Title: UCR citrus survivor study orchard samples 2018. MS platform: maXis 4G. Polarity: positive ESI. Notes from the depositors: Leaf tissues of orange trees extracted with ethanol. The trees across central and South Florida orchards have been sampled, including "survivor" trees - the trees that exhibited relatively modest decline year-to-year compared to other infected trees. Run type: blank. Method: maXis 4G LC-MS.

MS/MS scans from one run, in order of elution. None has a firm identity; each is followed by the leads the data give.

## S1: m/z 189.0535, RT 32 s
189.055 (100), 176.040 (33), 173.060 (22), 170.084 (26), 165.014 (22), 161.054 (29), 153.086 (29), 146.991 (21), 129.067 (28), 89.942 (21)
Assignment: Ion formula probably C11H9O3+. This scan alone may not settle the call. Some main peaks are unassigned, so the spectrum may be mixed.

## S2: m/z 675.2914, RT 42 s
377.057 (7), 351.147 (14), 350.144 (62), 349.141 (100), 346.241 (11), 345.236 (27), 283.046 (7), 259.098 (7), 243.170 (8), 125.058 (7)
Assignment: Ion formula probably C40H44NaO8+.

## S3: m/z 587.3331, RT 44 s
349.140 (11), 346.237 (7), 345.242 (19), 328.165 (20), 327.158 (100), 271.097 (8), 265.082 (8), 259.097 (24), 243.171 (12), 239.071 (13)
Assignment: Ion formula probably C35H48NaO6+. (p = 0.73).
Annotated peaks: 349.140 C20H22NaO4+; 345.242 C22H33O3+; 327.158 C20H23O4+; 271.097 C16H15O4+; 265.082 C15H14NaO3+; 259.097 C15H15O4+; 243.171 C15H24NaO+; 239.071 C15H11O3+

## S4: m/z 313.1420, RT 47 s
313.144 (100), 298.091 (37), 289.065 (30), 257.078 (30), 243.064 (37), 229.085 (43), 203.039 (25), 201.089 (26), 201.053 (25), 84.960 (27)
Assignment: Ion formula probably C19H21O4+. This scan alone may not settle the call. Some main peaks are unassigned, so the spectrum may be mixed.

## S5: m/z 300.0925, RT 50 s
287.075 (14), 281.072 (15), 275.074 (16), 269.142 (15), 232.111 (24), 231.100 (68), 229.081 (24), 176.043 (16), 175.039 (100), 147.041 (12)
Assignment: No formula scored well. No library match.

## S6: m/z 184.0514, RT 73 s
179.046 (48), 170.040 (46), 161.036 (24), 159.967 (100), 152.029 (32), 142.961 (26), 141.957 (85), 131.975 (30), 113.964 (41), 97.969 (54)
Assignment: No formula scored well. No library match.

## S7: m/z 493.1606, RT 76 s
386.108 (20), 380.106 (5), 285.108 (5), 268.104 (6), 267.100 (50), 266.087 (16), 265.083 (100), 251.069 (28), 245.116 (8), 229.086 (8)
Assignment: Likely formula C29H26O6 ([M+Na]+, ion C29H26NaO6+). (p = 0.75).
Annotated peaks: 285.108 C15H18NaO4+; 267.100 C15H16NaO3+; 265.083 C15H14NaO3+; 245.116 C15H17O3+; 229.086 C14H13O3+

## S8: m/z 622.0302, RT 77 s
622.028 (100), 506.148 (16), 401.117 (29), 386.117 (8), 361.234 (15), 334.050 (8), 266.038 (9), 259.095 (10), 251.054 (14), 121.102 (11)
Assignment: Small ions: 121.102 C9H13+. No formula scored well. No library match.

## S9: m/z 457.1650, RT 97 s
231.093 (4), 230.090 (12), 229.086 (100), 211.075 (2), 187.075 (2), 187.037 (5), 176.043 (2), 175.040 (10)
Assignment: Ion formula probably C28H25O6+. This ion alone may not settle the call. (p = 0.78).
Annotated peaks: 229.086 C14H13O3+; 175.040 C10H7O3+

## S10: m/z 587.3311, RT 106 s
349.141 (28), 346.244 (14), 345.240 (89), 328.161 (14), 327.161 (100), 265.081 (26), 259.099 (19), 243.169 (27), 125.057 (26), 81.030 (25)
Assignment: Ion formula probably C35H48NaO6+. This scan alone may not settle the call.

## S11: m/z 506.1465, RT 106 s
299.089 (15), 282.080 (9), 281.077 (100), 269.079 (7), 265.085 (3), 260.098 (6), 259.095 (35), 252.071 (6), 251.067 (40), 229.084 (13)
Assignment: Tentative formulas, best first: C22H29NNaO9S+ (98% of fragment height). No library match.

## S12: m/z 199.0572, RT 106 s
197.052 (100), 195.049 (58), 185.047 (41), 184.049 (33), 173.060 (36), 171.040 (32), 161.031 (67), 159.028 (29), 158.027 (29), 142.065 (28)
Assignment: Small ions: 171.040 C6H7N2O4+. No formula scored well. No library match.

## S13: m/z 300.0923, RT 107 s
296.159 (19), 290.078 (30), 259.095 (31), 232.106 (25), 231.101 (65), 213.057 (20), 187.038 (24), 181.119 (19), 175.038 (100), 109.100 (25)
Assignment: No formula scored well. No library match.

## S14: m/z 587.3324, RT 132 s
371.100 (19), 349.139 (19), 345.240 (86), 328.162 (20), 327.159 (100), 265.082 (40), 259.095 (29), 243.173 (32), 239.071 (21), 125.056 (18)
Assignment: Likely formula C35H48O6 ([M+Na]+, ion C35H48NaO6+). This scan alone may not settle the call. (p = 0.79).
Annotated peaks: 345.240 C20H34NaO3+; 327.159 C20H23O4+; 243.173 C17H23O+; 239.071 C15H11O3+

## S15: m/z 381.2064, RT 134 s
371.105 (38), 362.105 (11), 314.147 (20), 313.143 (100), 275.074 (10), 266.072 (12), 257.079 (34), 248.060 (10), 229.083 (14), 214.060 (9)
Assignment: Ion formula probably C24H29O4+. (p = 0.56).
Annotated peaks: 313.143 C19H21O4+ loss of C5H8; 257.079 C15H13O4+ loss of C9H16

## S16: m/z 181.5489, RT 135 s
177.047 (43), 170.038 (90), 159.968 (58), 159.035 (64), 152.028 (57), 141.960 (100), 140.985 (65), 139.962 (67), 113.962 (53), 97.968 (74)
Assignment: No formula scored well. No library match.

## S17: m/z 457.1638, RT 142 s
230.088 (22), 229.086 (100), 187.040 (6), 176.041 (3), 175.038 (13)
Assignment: Ion formula probably C28H25O6+. This ion alone may not settle the call. (p = 0.52).
Annotated peaks: 229.086 C14H13O3+; 187.040 C11H7O3+; 175.038 C10H7O3+

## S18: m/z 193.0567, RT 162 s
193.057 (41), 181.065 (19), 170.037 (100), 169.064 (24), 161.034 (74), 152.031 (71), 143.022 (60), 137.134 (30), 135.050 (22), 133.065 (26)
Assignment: No formula scored well. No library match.

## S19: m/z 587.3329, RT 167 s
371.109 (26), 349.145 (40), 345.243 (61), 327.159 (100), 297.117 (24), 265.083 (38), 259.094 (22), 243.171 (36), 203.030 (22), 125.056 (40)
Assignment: Ion formula probably C35H48NaO6+. (p = 0.73).
Annotated peaks: 349.145 C22H21O4+; 345.243 C22H33O3+; 327.159 C20H23O4+; 265.083 C15H14NaO3+; 259.094 C13H16NaO4+; 243.171 C15H24NaO+; 125.056 C5H10NaO2+

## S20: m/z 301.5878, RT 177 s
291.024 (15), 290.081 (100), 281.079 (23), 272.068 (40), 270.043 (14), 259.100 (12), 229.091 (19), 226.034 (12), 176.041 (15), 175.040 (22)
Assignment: No formula scored well. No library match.

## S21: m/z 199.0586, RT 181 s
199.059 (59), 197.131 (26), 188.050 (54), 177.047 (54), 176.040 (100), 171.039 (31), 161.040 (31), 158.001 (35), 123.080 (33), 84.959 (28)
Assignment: Small ions: 171.039 C6H7N2O4+. No formula scored well. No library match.

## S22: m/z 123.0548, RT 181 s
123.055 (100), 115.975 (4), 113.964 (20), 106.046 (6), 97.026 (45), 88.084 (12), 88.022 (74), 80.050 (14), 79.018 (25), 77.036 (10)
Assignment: Ion formula probably C6H7N2O+. This scan alone may not settle the call.

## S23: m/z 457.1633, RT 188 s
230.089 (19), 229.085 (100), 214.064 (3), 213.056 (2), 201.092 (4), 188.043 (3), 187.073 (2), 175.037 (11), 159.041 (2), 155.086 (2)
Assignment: Ion formula probably C28H25O6+. This ion alone may not settle the call. (p = 0.53).
Annotated peaks: 229.085 C14H13O3+

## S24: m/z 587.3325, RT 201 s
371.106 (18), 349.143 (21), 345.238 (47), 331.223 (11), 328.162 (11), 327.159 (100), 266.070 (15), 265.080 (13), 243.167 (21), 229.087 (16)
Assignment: Likely formula C35H48O6 ([M+Na]+, ion C35H48NaO6+). This scan alone may not settle the call. (p = 0.77).
Annotated peaks: 345.238 C20H34NaO3+; 331.223 C19H32NaO3+; 327.159 C20H23O4+

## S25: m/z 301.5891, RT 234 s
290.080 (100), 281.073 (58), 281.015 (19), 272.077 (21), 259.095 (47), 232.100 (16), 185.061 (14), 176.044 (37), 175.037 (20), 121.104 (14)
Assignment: No formula scored well. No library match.

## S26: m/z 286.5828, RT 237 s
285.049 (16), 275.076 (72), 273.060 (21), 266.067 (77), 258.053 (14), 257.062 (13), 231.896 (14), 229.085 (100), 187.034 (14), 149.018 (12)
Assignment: No formula scored well. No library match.

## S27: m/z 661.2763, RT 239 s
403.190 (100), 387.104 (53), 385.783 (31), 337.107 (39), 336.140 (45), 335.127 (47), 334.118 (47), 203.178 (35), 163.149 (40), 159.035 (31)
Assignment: No formula scored well. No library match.

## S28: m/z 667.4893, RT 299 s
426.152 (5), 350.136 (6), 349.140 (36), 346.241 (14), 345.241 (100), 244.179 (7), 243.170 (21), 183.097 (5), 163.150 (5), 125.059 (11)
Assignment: Ion formula probably C40H68NaO6+. (p = 0.57).
Annotated peaks: 125.059 C7H9O2+

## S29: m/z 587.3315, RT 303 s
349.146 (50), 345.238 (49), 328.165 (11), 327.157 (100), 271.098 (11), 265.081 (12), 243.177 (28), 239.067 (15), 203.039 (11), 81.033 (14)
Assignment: Ion formula probably C35H48NaO6+. This scan alone may not settle the call. (p = 0.73).
Annotated peaks: 345.238 C20H34NaO3+; 271.098 C16H15O4+; 239.067 C13H12NaO3+; 81.033 C5H5O+

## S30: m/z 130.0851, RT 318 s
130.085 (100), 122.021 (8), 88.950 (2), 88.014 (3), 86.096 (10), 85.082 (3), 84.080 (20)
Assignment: Precursor loses CH2O2 to 84.080. Small ions: 86.096 C5H12N+, 84.080 C5H10N+. No formula scored well. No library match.
